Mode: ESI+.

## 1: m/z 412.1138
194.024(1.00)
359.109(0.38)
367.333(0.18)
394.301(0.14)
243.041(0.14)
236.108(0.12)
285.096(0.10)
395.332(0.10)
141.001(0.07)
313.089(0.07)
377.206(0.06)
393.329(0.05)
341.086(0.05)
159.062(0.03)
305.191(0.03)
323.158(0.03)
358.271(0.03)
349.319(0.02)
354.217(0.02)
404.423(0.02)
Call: Ranked ion formulas (unconfirmed): C23H17F3NO3+ 0.30. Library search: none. RT = 2.9 min

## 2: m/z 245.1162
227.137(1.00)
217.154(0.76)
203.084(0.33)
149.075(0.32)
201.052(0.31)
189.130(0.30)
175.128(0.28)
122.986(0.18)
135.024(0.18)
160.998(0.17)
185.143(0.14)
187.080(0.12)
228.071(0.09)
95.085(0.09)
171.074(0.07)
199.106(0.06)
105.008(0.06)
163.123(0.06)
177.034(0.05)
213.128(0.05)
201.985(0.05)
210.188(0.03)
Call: Ion formula C15H17O3+; adduct and structure open. This scan alone may not settle the call. Much of the strong signal is not assigned to this ion. RT = 8.8 min

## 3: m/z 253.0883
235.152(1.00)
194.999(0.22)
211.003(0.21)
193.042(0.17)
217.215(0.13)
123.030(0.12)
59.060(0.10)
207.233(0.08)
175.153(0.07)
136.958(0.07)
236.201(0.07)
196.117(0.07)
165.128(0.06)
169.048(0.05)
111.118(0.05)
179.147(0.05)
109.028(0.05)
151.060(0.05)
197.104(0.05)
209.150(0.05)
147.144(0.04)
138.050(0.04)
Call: Fragments with one fitting formula: 165.128 C11H17O+, 59.060 C2H7N2+. No formula scored well. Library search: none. RT = 13.1 min

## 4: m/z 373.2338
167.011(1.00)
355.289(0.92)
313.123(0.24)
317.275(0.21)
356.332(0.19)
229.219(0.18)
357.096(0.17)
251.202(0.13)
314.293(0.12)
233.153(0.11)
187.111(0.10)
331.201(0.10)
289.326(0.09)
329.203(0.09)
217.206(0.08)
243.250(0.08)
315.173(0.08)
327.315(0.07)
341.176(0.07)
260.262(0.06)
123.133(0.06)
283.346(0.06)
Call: Ion formula probably C21H34NaO4+. This scan alone may not settle the call. RT = 15.1 min

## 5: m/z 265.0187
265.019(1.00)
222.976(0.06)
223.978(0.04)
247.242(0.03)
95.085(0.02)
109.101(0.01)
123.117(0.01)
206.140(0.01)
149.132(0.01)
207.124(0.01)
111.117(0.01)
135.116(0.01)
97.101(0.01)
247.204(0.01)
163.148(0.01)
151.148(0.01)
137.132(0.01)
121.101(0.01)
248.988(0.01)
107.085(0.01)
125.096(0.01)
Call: No formula scored well. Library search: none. RT = 16.5 min

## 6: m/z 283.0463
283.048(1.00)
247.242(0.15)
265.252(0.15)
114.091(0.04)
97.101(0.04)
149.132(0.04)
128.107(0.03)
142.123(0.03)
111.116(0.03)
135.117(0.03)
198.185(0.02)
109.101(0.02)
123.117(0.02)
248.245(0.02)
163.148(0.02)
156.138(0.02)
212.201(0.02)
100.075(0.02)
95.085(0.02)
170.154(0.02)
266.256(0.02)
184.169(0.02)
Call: Fragments with one fitting formula: 97.101 C7H13+, 95.085 C7H11+. No formula scored well. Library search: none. RT = 16.8 min

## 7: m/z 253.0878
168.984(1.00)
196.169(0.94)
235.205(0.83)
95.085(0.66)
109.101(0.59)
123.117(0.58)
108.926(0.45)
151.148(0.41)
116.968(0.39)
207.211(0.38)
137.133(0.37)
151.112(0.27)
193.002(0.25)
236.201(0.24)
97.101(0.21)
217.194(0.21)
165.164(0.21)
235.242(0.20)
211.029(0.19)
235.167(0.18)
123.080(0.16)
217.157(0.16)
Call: Fragments with one fitting formula: 151.112 C10H15O+, 123.117 C9H15+, 109.101 C8H13+, 97.101 C7H13+, 95.085 C7H11+. No formula scored well. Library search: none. RT = 16.9 min

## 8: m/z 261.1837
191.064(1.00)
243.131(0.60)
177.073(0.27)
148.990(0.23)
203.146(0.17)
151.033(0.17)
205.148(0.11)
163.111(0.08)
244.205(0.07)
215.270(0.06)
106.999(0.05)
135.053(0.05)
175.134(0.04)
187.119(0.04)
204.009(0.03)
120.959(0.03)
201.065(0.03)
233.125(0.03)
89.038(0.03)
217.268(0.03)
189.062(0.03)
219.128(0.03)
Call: Ion formula C17H25O2+; adduct and structure open. This scan alone may not settle the call. Much of the strong signal is not assigned to this ion. RT = 18.1 min

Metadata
Species: Homo sapiens
Acquired on: LTQ Orbitrap Velos
Study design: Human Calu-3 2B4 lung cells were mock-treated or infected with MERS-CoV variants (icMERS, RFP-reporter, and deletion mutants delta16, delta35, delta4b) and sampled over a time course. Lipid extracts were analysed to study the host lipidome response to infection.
Sample: method: lipidomics, positive mode; material: Calu-3 2B4 cells; time: 0 hours; treatment: MERS-CoV expressing RFP infection
Data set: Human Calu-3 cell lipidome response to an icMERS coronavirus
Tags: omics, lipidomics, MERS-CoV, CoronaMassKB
